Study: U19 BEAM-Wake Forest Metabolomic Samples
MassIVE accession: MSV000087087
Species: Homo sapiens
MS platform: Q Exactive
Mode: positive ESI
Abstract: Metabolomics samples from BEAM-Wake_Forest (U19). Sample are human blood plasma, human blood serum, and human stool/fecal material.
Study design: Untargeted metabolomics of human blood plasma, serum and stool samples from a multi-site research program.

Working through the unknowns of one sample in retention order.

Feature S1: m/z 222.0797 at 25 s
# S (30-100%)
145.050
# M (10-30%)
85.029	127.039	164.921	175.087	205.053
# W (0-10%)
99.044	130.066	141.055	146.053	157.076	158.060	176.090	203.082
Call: Mass differences fit NH3 to 205.053. By mass alone: 145.050 C6H9O4+, 99.044 C5H7O2+, 85.029 C4H5O2+. Candidate ion formulas, none certain: C8H16NO4S+, score 0.79. The first would be C8H15NO4S as [M+H]+. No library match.

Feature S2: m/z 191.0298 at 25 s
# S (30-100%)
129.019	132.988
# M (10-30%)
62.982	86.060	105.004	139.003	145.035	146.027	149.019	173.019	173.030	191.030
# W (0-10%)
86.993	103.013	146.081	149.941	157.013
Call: Mass differences fit H2O to 173.019, C2H2O to 149.019. No confident formula. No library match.

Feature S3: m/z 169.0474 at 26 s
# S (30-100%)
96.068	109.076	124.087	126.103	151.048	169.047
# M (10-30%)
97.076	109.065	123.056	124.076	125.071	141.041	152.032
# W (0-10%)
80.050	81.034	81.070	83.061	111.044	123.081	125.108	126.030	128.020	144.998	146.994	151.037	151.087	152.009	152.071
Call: Tentative composition C6H10NaO4+. Some main peaks are unassigned, so the spectrum may be mixed.

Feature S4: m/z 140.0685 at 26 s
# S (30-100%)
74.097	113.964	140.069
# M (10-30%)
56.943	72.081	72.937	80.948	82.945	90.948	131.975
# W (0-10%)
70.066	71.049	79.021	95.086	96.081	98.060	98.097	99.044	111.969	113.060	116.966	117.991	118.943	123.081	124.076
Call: Likely inorganic or metal-containing ion. This scan alone may not settle the call.

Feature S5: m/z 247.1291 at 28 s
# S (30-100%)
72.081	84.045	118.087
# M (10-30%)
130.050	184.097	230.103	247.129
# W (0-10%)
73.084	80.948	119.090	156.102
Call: Mass differences fit NH3 to 230.103, C5H7NO3 to 118.087. [M+H]+ of C10H18N2O5, probably gamma-glutamylvaline, CC(C)C(NC(=O)CCC(N)C(=O)O)C(=O)O.
Structure candidates for C10H18N2O5 [M+H]+, most likely first: 0.70 gamma-glutamylvaline, CC(C)C(NC(=O)CCC(N)C(=O)O)C(=O)O; 0.04 2-amino-5-[[(1S)-1-carboxybutyl]amino]-5-oxopentanoic acid, CCCC(NC(=O)CCC(N)C(=O)O)C(=O)O; 0.26 none of these

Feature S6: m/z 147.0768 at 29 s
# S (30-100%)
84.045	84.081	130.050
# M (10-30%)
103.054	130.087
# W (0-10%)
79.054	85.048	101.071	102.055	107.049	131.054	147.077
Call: Mass differences fit NH3 to 130.050. [M+H]+ of C5H10N2O3, probably Glutamine, NC(=O)CCC(N)C(=O)O.
Structure candidates for C5H10N2O3 [M+H]+, most likely first: 0.89 Glutamine, NC(=O)CCC(N)C(=O)O; 0.11 none of these

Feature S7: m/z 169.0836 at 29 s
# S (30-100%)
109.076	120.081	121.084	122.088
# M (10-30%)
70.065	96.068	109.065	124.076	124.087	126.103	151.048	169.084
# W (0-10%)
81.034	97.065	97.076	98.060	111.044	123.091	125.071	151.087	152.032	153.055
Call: Tentative composition C5H9N6O+. Another ion of the same compound would help confirm this. Some main peaks are unassigned, so the spectrum may be mixed.

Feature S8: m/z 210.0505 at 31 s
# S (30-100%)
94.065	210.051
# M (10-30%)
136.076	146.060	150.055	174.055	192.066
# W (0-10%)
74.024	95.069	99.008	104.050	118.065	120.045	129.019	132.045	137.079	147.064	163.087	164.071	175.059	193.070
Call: By mass alone: 99.008 C4H3O3+, 74.024 C2H4NO2+. No confident formula. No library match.

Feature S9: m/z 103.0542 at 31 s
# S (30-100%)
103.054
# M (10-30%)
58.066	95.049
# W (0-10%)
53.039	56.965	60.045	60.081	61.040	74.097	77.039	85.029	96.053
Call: Tentative composition C8H7+. Another ion of the same compound would help confirm this.

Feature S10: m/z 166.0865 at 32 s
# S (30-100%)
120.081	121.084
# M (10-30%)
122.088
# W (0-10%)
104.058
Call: Mass differences fit CH2O2 to 120.081. Ion formula C9H12NO2+; adduct and structure open. Some main peaks are unassigned, so the spectrum may be mixed.

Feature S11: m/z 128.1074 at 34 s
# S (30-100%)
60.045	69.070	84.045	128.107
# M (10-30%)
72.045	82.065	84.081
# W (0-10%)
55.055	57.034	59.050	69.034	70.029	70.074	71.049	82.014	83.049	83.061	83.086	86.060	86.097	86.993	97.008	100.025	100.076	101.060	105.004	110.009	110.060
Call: Mass differences fit C2H4 to 100.076, C2H6O to 82.065, C4H8 to 72.045, C5H8 to 60.045. Tentative composition C7H14NO+.

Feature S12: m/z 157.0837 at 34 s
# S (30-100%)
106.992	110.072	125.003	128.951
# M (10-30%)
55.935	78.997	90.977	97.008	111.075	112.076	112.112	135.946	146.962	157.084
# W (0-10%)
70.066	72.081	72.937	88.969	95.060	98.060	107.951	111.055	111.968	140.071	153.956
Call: Tentative composition C6H14NaO3+. This scan alone may not settle the call. Some main peaks are unassigned, so the spectrum may be mixed.

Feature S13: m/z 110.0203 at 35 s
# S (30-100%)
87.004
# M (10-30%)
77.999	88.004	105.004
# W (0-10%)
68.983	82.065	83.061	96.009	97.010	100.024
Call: Probably not a sample metabolite as such: magnesium adduct ion, MgC2H4N3O+.

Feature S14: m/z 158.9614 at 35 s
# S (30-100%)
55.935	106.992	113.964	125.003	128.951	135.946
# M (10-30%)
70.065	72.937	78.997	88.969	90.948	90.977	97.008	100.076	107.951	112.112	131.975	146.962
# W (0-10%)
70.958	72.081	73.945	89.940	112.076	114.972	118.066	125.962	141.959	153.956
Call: Likely inorganic or metal-containing ion.

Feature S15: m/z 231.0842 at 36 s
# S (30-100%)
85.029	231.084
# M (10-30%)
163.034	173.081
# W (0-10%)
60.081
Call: Ion C8H16NaO6+, likely [M+Na]+ of C8H16O6; structure open. This scan alone may not settle the call.
Structure candidates for C8H16O6 [M+Na]+, most likely first: 0.12 Eleutheroside C, CCOC1OC(CO)C(O)C(O)C1O; 0.03 2-(2-hydroxyethoxy)-6-methyloxane-3,4,5-triol, CC1OC(OCCO)C(O)C(O)C1O; 0.85 none of these

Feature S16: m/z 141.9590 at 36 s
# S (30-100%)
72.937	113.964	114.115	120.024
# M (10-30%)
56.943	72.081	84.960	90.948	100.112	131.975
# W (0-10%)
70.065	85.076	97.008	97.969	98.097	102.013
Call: Likely inorganic or metal-containing ion.

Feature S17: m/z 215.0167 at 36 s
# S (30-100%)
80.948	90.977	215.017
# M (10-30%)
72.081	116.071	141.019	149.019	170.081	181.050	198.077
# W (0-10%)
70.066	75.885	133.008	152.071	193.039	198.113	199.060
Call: Likely inorganic or metal-containing ion. This scan alone may not settle the call.

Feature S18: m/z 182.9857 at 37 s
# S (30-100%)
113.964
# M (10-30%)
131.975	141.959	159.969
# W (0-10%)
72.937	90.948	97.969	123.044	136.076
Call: Likely inorganic or metal-containing ion.

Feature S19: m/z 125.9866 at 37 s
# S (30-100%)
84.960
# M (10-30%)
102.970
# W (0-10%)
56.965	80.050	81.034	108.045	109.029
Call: Probably not a sample metabolite as such: calcium adduct ion, CaC3H4NO2+.
